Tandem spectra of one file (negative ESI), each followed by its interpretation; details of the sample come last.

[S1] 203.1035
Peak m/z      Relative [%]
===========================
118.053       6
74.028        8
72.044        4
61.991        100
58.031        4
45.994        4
Composition C8H15N2O4-; not identified further. Some main peaks are unassigned, so the spectrum may be mixed. The spectrum may be mixed. It comes off at 367 s.

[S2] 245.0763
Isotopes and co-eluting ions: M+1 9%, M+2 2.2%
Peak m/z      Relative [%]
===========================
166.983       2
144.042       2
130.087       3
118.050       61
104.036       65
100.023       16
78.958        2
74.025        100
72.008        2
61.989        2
By mass alone: 118.050 C4H8NO3-, 74.025 C2H4NO2-. Often a marker: 74.025 (glycinate); isomers are possible. It comes off at 367 s.

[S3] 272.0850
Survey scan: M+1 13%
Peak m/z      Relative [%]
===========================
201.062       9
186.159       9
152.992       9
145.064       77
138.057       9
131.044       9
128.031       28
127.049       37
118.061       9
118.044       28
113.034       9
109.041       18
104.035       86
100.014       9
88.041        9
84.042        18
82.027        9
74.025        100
By mass alone: 104.035 C3H6NO3-. It comes off at 367 s.

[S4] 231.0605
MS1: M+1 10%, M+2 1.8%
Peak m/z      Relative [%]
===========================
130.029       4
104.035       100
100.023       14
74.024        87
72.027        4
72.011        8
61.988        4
By mass alone: 104.035 C3H6NO3-, 74.024 C2H4NO2-. Often a marker: 74.024 (glycinate); isomers are possible. Ranked ion formulas (unconfirmed): C8H11N2O6-, score 0.24. It comes off at 367 s.

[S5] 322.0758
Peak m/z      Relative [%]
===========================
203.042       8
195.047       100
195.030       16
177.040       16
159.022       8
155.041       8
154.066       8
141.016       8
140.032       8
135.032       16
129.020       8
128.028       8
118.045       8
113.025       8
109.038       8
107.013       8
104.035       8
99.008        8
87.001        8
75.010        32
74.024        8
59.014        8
By mass alone: 129.020 C5H5O4-, 113.025 C5H5O3-, 104.035 C3H6NO3-, 74.024 C2H4NO2-, 59.014 C2H3O2-. It comes off at 367 s.

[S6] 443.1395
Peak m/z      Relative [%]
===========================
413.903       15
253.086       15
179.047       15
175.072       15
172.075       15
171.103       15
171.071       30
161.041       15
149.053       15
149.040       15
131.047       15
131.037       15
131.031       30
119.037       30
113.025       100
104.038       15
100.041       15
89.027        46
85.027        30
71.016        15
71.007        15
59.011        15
Composition C16H27O14-; not identified further. This scan alone may not settle the call. Some main peaks are unassigned, so the spectrum may be mixed. It comes off at 368 s.

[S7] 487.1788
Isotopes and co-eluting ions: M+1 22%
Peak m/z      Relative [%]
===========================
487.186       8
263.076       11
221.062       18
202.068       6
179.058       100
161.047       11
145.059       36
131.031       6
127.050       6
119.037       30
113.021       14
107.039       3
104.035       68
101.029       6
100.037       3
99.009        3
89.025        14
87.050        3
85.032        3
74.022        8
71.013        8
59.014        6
By mass alone: 104.035 C3H6NO3-, 89.025 C3H5O3-, 59.014 C2H3O2-. It comes off at 368 s.

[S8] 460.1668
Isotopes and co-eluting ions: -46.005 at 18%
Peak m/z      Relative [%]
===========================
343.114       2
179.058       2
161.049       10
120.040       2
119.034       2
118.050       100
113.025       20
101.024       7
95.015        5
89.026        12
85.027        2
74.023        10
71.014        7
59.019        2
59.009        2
Ion formula probably C16H30NO14-. Estimated probability 0.57. It comes off at 368 s.

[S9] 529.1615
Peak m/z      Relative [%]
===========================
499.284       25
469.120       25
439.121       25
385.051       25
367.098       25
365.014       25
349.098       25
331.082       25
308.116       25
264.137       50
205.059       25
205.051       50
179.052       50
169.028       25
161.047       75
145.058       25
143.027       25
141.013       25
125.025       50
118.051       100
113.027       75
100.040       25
By mass alone: 125.025 C6H5O3-, 118.051 C4H8NO3-, 100.040 C4H6NO2-. The spectrum may be mixed. It comes off at 368 s.

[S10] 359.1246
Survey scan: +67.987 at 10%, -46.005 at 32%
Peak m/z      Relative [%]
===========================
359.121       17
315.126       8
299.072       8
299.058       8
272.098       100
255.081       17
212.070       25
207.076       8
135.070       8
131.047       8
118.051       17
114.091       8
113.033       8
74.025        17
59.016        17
By mass alone: 118.051 C4H8NO3-, 74.025 C2H4NO2-. Often a marker: 74.025 (glycinate); isomers are possible. It comes off at 369 s.

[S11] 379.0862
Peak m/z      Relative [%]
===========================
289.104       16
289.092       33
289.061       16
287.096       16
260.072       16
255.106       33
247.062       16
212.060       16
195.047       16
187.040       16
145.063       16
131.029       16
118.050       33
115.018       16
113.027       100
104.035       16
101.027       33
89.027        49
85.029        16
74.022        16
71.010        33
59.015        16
By mass alone: 118.050 C4H8NO3-, 104.035 C3H6NO3-, 85.029 C4H5O2-, 59.015 C2H3O2-. It comes off at 369 s.

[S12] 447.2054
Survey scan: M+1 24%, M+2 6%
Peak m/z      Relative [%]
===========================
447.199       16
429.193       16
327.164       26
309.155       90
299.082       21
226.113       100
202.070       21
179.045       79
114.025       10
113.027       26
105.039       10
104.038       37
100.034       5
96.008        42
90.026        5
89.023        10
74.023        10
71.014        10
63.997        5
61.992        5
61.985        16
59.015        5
Precursor loses H2O to 429.193. By mass alone: 89.023 C3H5O3-, 71.014 C3H3O2-, 59.015 C2H3O2-. Ranked ion formulas (unconfirmed): C22H31N4O4S-, score 0.12. It comes off at 370 s.

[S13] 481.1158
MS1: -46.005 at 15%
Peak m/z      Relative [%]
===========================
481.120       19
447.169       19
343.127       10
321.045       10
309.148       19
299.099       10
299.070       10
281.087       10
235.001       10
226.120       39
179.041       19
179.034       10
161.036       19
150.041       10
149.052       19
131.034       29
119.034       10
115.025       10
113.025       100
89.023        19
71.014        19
By mass alone: 89.023 C3H5O3-, 71.014 C3H3O2-. Often a marker: 89.023 (lactate); isomers are possible. It comes off at 370 s.

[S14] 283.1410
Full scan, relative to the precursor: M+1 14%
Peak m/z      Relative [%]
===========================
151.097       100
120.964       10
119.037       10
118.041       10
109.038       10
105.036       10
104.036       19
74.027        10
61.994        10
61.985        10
Ranked ion formulas (unconfirmed): C12H19N4O4-, score 0.20. It comes off at 370 s.

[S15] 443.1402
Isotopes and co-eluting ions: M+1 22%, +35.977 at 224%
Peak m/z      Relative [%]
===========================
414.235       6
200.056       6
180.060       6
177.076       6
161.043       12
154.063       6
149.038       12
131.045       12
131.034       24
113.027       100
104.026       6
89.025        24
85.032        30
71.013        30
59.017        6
Composition C16H27O14-; not identified further. Some main peaks are unassigned, so the spectrum may be mixed. It comes off at 370 s.

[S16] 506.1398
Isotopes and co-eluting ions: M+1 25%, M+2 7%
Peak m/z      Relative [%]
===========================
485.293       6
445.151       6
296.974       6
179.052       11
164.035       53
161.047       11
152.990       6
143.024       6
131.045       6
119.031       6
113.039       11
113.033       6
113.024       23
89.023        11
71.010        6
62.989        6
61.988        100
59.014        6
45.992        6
By mass alone: 113.039 C9H5-, 113.024 C5H5O3-, 89.023 C3H5O3-, 59.014 C2H3O2-. Often a marker: 113.024 (hexuronic acid or hexose fragment); isomers are possible. It comes off at 371 s.

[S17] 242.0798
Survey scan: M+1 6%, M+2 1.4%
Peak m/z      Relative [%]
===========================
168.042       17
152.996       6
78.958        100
Composition C7H17NO6P-; not identified further. This scan alone may not settle the call. It comes off at 371 s.

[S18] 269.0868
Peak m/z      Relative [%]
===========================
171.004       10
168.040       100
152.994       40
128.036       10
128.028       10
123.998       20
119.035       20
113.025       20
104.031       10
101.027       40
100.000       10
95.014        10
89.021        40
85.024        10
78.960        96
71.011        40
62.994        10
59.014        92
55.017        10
Composition C9H17O9-; not identified further. This scan alone may not settle the call. Some main peaks are unassigned, so the spectrum may be mixed. It comes off at 371 s.

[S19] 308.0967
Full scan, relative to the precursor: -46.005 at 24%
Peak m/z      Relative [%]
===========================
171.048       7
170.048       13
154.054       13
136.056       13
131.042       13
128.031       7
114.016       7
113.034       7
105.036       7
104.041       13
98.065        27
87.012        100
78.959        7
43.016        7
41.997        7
Composition C11H18NO9-; not identified further. This scan alone may not settle the call. Estimated probability 0.91. It comes off at 371 s.

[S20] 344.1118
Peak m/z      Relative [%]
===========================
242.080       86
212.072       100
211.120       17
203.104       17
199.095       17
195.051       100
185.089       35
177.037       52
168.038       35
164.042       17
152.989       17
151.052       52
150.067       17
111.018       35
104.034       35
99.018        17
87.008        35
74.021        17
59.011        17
Ion formula probably C13H18N3O8-. This scan alone may not settle the call. Estimated probability 0.53. It comes off at 372 s.

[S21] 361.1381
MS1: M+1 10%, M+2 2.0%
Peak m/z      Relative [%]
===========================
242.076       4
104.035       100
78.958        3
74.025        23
By mass alone: 104.035 C3H6NO3-, 74.025 C2H4NO2-. Often a marker: 74.025 (glycinate); isomers are possible. It comes off at 372 s.

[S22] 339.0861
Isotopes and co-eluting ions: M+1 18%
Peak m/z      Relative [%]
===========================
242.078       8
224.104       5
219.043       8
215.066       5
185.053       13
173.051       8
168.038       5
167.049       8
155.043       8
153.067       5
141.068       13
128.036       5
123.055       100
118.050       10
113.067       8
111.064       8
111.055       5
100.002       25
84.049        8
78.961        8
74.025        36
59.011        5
By mass alone: 128.036 C5H6NO3-, 118.050 C4H8NO3-, 74.025 C2H4NO2-. Often a marker: 74.025 (glycinate); isomers are possible. It comes off at 373 s.

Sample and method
Species: Homo sapiens
Instrument: ABI Sciex 6600 TripleTOF
Material: Cultured cells
Genotype: circLARP2 knockout
Strain: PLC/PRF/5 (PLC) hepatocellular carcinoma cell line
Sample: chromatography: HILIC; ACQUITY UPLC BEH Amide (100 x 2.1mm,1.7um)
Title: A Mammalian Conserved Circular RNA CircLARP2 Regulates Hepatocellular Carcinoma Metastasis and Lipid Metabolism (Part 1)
